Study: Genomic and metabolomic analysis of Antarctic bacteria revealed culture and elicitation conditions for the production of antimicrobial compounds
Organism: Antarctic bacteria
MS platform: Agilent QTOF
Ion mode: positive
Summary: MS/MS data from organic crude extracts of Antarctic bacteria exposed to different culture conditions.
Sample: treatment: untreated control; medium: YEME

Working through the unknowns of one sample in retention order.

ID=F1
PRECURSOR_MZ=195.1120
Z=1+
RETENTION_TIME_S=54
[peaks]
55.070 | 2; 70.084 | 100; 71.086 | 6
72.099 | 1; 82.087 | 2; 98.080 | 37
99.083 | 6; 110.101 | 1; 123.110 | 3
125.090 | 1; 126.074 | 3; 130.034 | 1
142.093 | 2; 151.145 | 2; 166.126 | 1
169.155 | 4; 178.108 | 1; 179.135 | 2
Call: Ion formula probably C10H15N2O2+. This scan alone may not settle the call. Some main peaks are unassigned, so the spectrum may be mixed.

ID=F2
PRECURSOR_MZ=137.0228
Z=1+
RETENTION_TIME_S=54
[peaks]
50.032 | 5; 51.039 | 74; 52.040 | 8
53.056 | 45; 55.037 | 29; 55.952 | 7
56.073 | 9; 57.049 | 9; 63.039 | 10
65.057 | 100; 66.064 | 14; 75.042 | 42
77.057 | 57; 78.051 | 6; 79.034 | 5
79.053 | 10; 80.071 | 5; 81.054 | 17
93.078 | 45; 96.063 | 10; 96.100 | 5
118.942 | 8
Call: Ion formula probably C7H5O3+. This scan alone may not settle the call. Some main peaks are unassigned, so the spectrum may be mixed.

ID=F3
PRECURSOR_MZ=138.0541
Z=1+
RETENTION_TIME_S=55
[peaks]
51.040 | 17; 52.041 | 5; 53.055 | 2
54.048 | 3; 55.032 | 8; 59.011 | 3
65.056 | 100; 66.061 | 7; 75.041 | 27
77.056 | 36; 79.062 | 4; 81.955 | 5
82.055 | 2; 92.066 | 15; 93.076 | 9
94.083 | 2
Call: Ion formula probably C7H8NO2+. Some main peaks are unassigned, so the spectrum may be mixed.
